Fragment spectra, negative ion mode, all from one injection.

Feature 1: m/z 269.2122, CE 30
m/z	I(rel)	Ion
72.9926	16	C2HO3-
87.0080	12	C3H3O3-
269.2115	100	C16H29O3- (precursor)
-> Ion formula probably C16H29O3-. A better scan would help confirm this. The spectrum may be mixed. Elutes at 5.2 min.

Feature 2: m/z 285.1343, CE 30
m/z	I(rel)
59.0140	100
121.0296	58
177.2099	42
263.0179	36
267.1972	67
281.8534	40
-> Composition C14H21O6-; not identified further. A better scan would help confirm this. The spectrum may be mixed. Elutes at 5.2 min.

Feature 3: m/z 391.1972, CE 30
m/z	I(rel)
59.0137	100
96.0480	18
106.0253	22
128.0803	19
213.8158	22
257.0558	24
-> Composition C18H31O9-; not identified further. A better scan would help confirm this. Much of the strong signal is not assigned to this ion. Elutes at 5.2 min.

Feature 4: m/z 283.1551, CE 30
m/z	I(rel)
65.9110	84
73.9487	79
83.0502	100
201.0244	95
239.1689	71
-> Ion formula probably C15H23O5-. A better scan would help confirm this. The spectrum may be mixed. Elutes at 5.2 min.

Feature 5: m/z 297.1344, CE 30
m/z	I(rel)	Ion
59.0139	100	C2H3O2-
232.8599	55
-> Ion formula probably C15H21O6-. A better scan would help confirm this. The spectrum may be mixed. Elutes at 5.2 min.

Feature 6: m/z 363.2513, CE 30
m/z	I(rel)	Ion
59.0139	58	C2H3O2-
113.0606	23	C6H9O2-
140.0474	15	C7H8O3-•
281.2484	100	C18H33O2- (C2H3NaO2 lost)
320.9546	16
355.7458	17
363.2535	24	C20H36NaO4- (precursor)
-> Ion formula probably C20H36NaO4-. Another ion of the same compound would help confirm this. The spectrum may be mixed. Elutes at 5.2 min.

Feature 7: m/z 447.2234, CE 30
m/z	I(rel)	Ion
59.0139	100	C2H3O2-
59.9095	37
87.0089	57	C3H3O3-
359.0802	41
-> Ion formula probably C21H35O10-. The spectrum may be mixed. Elutes at 5.2 min.

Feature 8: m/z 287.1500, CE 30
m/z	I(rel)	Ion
59.0138	100	C2H3O2-
87.0086	9	C3H3O3-
203.9733	8
227.9732	9
-> Ion formula probably C14H23O6-. The spectrum may be mixed. Elutes at 5.2 min.

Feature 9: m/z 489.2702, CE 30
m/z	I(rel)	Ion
59.0142	52	C2H3O2-
67.0158	30
87.0086	35	C3H3O3-
112.9850	34
232.0019	23
283.2642	100	C18H35O2-
-> Ion formula probably C24H41O10-. Another ion of the same compound would help confirm this. The spectrum may be mixed. Elutes at 5.2 min.

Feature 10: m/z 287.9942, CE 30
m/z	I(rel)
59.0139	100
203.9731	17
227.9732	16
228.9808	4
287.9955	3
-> Precursor loses C2H4O2 to 227.9732. Tentative formulas, best first: C8H8N3O5P2-, score 0.67. Top candidate: [M-H]- of C8H9N3O5P2. Assuming C8H8N3O5P2-: main product ions: 227.9732 C6H4N3O3P2-, 203.9731 C4H4N3O3P2-, 59.0139 C2H3O2-. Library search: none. Elutes at 5.2 min.

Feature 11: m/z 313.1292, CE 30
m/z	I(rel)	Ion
51.9837	25
59.0140	100	C2H3O2-
87.0089	28	C3H3O3-
91.0219	36
93.0150	24
102.8897	23
206.7957	27
231.0873	27	C10H15O6- (C5H6O lost)
-> Ion formula probably C15H21O7-. A better scan would help confirm this. The spectrum may be mixed. Elutes at 5.2 min.

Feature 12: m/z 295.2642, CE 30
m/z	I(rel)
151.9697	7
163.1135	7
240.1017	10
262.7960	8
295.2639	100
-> Ion formula probably C19H35O2-. A better scan would help confirm this. Elutes at 5.2 min.

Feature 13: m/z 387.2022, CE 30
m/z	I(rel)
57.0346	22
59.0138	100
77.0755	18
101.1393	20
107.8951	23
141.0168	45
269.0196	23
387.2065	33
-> Ion formula probably C19H31O8-. A better scan would help confirm this. The spectrum may be mixed. Elutes at 5.2 min.

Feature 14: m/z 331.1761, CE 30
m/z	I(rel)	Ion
59.0138	100	C2H3O2-
59.0683	12
87.0090	11	C3H3O3-
150.1183	9
166.0997	7
271.1201	19
303.9114	7
317.3549	8
331.1780	11	C16H27O7- (precursor)
-> Ion formula probably C16H27O7-. A better scan would help confirm this. The spectrum may be mixed. Elutes at 5.2 min.

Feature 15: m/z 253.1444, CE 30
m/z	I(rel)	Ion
57.0345	18	C3H5O-
209.1153	18
209.1548	100	C13H21O2- (CO2 lost)
-> Tentatively C=C1C(=O)OC(CCCCCCCC)C1C(=O)O or a related isomer (C14H22O4, [M-H]-). The spectrum may be mixed. Elutes at 5.2 min.
Candidates for C14H22O4 [M-H]-, with the chance of each: 0.28 C=C1C(=O)OC(CCCCCCCC)C1C(=O)O; 0.04 2,11-dimethylidenedodecanedioic acid, C=C(CCCCCCCCC(=C)C(=O)O)C(=O)O; 0.68 other

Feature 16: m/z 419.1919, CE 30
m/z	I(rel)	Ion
59.0139	100	C2H3O2-
99.0457	19	C5H7O2-
113.0604	14	C6H9O2-
255.2343	17
-> Ion formula probably C19H31O10-. The spectrum may be mixed. Elutes at 5.2 min.

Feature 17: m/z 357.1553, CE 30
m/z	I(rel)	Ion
59.0139	100	C2H3O2-
87.0087	56	C3H3O3-
166.1828	34
312.9371	37
-> Ion formula probably C17H25O8-. The spectrum may be mixed. Elutes at 5.2 min.

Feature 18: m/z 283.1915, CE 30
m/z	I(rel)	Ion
57.0345	52	C3H5O-
59.0139	53	C2H3O2-
83.0500	58	C5H7O-
168.1622	34
206.8483	39
229.0480	38
283.1926	100	C16H27O4- (precursor)
-> Composition C16H27O4-; not identified further. A better scan would help confirm this. The spectrum may be mixed. Elutes at 5.2 min.

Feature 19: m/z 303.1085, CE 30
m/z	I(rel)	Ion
59.0138	100	C2H3O2-
87.0088	39	C3H3O3-
211.8879	23
233.2765	20
247.8052	19
-> Ion formula probably C13H19O8-. The spectrum may be mixed. Elutes at 5.2 min.

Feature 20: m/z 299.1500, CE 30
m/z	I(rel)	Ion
59.0139	63	C2H3O2-
87.0092	34	C3H3O3-
102.9750	25
113.0608	32	C6H9O2-
217.0036	100
299.1501	55	C15H23O6- (precursor)
-> Ion formula probably C15H23O6-. Another ion of the same compound would help confirm this. The spectrum may be mixed. Elutes at 5.2 min.

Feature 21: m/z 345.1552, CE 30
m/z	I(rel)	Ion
59.0138	100	C2H3O2-
87.0086	26	C3H3O3-
119.0844	15
298.2915	13
345.1558	36	C16H25O8- (precursor)
-> Ion formula probably C16H25O8-. Elutes at 5.2 min.

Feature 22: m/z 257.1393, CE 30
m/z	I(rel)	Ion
57.0346	46	C3H5O-
72.0211	31
87.0088	67	C3H3O3-
153.0929	35	C9H13O2-
257.1403	100	C13H21O5- (precursor)
-> Ion formula probably C13H21O5-. The spectrum may be mixed. Elutes at 5.2 min.

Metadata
MS platform: Thermo Orbitrap ID-X Tribrid
Preparation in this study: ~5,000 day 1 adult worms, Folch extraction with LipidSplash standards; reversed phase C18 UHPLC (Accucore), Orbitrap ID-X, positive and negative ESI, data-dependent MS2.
Sample: run type: pooled QC; method: negative mode lipidomics, C18; material: Worms; chromatography: Reversed phase; Thermo Accucore Vanquish C18+ UHPLC (100 x 2.1mm, 1.5um)
Title: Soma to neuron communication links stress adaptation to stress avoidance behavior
